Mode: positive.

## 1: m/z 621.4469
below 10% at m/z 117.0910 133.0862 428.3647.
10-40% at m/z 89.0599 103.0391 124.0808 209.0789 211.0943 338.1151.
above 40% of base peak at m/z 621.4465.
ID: By mass alone: 133.0862 C6H13O3+, 103.0391 C4H7O3+, 89.0599 C4H9O2+. Possible markers: 133.0862 (polyethylene glycol unit), 89.0599 (polyethylene glycol unit). No formula scored well. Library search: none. Elutes at 6.7 min.

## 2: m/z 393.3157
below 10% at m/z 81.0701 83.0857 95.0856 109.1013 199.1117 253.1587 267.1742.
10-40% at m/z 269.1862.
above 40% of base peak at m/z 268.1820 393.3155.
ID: Ion formula probably C28H41O+. A better scan would help confirm this. Elutes at 6.6 min.
Fragment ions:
81.0701: C6H9+
83.0857: C6H11+
95.0856: C7H11+
109.1013: C8H13+
199.1117: C14H15O+
253.1587: C18H21O+
267.1742: C19H23O+
268.1820: C19H24O+•
393.3155: C28H41O+ (precursor)
Chance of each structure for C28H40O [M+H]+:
0.38 Ergosta-4,6,8(14),22-tetraen-3-one, CC(C)C(C)C=CC(C)C1CCC2=C3C=CC4=CC(=O)CCC4(C)C3CCC21C
0.62 other

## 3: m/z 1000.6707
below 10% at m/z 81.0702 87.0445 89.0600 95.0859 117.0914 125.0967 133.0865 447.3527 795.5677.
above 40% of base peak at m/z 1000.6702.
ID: By mass alone: 133.0865 C6H13O3+, 125.0967 C8H13O+, 117.0914 C6H13O2+, 95.0859 C7H11+, 89.0600 C4H9O2+, 87.0445 C4H7O2+, 81.0702 C6H9+. Possible markers: 133.0865 (polyethylene glycol unit), 89.0600 (polyethylene glycol unit). No formula scored well. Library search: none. Elutes at 6.6 min.

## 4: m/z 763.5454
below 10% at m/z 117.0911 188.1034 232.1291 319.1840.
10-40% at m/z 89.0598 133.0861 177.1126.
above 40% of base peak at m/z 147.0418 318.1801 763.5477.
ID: By mass alone: 133.0861 C6H13O3+, 117.0911 C6H13O2+, 89.0598 C4H9O2+. Possible markers: 133.0861 (polyethylene glycol unit), 89.0598 (polyethylene glycol unit). No formula scored well. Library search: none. Elutes at 6.7 min.

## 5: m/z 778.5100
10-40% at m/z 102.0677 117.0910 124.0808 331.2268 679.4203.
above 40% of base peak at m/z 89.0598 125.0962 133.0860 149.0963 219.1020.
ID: Ion formula probably C43H72NO11+. A better scan would help confirm this. Elutes at 6.7 min.
Fragment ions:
117.0910: C6H13O2+
125.0962: C8H13O+
149.0963: C10H13O+
219.1020: C13H15O3+
331.2268: C21H31O3+
679.4203: C41H59O8+ loss of C2H13NO3

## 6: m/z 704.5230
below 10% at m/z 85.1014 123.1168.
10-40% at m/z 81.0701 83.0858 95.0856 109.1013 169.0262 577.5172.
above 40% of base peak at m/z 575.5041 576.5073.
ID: Likely formula C38H71O8P ([M+NH4]+, ion C38H75NO8P+). Class: Glycerophospholipids. Elutes at 6.7 min.
Fragment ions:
81.0701: C6H9+
83.0858: C6H11+
85.1014: C6H13+
95.0856: C7H11+
109.1013: C8H13+
123.1168: C9H15+
169.0262: C4H10O5P+
575.5041: C37H67O4+
577.5172: C37H69O4+
Chance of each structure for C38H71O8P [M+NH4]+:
0.30 CCCCCC=CCC=CCCCCCCCC(=O)OC(COC(=O)CCCCCCCCCCCCCCC)COP(=O)(O)OC
0.04 CCCCCC=CCC=CCCCCCCCC(=O)OCC(COP(=O)(O)OC)OC(=O)CCCCCCCCCCCCCCC (in silico)
0.66 other

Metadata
Source: Zea mays
Instrument: Q-Exactive
Preparation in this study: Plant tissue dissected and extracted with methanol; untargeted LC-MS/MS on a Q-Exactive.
Treatment: untreated control
Extract: methanol
Material: corn plant tissue
Title: Corn-Bacillus Interaction V
Tags: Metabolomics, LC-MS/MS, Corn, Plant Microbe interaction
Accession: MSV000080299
